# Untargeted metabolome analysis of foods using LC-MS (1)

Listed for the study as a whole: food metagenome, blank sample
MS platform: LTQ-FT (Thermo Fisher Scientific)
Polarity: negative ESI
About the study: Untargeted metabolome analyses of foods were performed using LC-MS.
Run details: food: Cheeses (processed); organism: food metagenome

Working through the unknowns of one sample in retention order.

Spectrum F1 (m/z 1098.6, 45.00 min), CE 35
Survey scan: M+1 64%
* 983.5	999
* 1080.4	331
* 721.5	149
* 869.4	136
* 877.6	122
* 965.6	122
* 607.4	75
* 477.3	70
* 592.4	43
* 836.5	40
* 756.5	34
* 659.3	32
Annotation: Likely CC(C)CC(NC(=O)C(Cc1ccccc1)NC(=O)CNC(=O)CNC(=O)C(N)Cc1ccc(O)cc1)C(=O)NC(CCCNC(=N)N)C(=O)NC(CCCCN)C(=O)NC(Cc1ccc(O)cc1)C(=O)N1CCCC1C(=O)O or a close isomer (C54H77N13O12, [M-H]-). Estimated probability 0.75.
Chance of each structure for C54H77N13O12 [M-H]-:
- CC(C)CC(NC(=O)C(Cc1ccccc1)NC(=O)CNC(=O)CNC(=O)C(N)Cc1ccc(O)cc1)C(=O)NC(CCCNC(=N)N)C(=O)NC(CCCCN)C(=O)NC(Cc1ccc(O)cc1)C(=O)N1CCCC1C(=O)O 0.75
- other 0.25

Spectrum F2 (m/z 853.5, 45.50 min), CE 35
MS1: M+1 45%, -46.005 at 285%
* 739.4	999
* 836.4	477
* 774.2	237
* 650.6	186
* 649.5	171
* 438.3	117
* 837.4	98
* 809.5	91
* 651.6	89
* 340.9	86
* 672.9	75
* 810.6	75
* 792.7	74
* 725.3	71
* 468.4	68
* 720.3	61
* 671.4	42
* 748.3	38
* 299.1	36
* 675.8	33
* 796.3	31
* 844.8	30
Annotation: Best ion formula, uncertain: C44H69O16-. Estimated probability 0.54.

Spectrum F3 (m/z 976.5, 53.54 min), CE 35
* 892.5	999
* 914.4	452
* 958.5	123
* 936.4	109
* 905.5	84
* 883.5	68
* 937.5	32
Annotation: Likely multiply charged ion. Another ion of the same compound would help confirm this. Estimated probability 0.90. The spectrum may be mixed.

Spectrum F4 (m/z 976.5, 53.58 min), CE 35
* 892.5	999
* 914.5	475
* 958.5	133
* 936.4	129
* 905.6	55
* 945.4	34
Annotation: Likely multiply charged ion. Another ion of the same compound would help confirm this. Estimated probability 0.90. The spectrum may be mixed.

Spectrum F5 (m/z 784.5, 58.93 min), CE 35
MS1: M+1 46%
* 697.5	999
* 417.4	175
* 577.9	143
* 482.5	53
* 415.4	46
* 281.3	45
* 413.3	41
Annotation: Best ion formula, uncertain: C42H75NO10P-. Estimated probability 0.65.

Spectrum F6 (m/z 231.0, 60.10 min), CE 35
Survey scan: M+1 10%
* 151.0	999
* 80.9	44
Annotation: Likely inorganic or metal-containing ion. Estimated probability 0.65.

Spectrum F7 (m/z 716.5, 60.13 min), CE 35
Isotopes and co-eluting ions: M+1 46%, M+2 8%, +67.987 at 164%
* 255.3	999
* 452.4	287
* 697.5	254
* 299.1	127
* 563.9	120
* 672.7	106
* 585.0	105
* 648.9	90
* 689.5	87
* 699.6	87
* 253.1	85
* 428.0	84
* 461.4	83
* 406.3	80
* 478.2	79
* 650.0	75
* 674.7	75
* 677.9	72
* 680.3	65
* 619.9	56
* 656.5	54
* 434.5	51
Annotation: Best ion formula, uncertain: C39H75NO8P-. This scan alone may not settle the call.

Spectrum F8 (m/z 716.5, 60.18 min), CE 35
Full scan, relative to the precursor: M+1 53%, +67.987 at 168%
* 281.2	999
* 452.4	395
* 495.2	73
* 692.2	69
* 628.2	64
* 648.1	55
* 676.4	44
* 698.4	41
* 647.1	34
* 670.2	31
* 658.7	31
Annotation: Ion C39H75NO8P-, likely [M-H]- of C39H76NO8P; structure open. Estimated probability 0.74.

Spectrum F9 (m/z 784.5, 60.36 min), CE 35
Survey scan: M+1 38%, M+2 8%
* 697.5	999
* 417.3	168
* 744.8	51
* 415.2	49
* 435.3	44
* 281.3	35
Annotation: Best ion formula, uncertain: C42H75NO10P-.

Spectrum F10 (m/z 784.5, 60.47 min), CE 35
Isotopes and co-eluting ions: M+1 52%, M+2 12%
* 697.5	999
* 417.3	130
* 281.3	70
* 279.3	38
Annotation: Best ion formula, uncertain: C42H75NO10P-.

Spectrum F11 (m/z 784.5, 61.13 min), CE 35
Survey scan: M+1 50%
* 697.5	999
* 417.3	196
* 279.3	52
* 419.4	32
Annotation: Best ion formula, uncertain: C42H75NO10P-. This scan alone may not settle the call.

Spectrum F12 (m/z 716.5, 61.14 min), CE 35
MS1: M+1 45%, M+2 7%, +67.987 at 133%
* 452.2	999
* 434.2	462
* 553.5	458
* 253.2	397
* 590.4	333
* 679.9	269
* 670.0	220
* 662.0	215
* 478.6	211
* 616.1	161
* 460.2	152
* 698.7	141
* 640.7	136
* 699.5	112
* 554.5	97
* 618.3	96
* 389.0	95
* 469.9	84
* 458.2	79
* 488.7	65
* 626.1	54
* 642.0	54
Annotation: Best ion formula, uncertain: C39H75NO8P-.

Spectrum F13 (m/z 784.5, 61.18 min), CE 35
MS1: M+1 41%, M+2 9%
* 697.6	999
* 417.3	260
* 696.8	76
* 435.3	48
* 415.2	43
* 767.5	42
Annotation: Best ion formula, uncertain: C42H75NO10P-. This scan alone may not settle the call.

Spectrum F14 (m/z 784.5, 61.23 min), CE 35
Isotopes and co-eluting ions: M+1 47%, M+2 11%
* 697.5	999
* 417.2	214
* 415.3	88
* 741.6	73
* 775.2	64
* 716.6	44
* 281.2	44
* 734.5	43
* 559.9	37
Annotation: Best ion formula, uncertain: C42H75NO10P-.

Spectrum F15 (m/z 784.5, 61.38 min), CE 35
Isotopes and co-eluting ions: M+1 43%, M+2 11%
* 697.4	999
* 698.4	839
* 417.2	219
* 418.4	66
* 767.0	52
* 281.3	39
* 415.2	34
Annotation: Best ion formula, uncertain: C42H75NO10P-. This scan alone may not settle the call.

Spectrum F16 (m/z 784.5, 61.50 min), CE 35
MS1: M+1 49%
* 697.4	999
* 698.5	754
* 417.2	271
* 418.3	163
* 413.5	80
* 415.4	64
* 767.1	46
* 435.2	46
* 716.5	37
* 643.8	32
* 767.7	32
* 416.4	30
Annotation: A weak lead: PS 36:3, C42H76NO10P, [M-H]-. Estimated probability 0.57.

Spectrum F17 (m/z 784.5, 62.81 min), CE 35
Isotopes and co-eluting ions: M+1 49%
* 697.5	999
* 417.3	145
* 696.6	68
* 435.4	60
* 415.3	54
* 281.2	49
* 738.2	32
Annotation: Best ion formula, uncertain: C42H75NO10P-.

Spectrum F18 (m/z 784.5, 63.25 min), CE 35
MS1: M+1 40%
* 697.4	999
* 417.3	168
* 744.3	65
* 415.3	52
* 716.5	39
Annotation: A weak lead: PS 36:3, C42H76NO10P, [M-H]-. Estimated probability 0.55.

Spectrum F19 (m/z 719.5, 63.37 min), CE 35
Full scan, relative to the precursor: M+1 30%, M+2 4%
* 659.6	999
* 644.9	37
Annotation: Best ion formula, uncertain: C38H76N2O8P-.

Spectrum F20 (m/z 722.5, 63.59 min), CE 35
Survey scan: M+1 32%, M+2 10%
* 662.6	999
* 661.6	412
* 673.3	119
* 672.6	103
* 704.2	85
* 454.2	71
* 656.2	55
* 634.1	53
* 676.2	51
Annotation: Best ion formula, uncertain: C37H73NO10P-. This scan alone may not settle the call.

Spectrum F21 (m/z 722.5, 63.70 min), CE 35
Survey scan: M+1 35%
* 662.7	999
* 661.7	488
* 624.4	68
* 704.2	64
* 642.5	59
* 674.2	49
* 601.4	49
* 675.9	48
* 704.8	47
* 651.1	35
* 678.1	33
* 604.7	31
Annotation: Best ion formula, uncertain: C37H73NO10P-. This scan alone may not settle the call.

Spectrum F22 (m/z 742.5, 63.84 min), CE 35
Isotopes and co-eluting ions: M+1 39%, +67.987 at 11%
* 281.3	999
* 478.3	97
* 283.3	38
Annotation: Best ion formula, uncertain: C41H77NO8P-. This scan alone may not settle the call. Estimated probability 0.69.
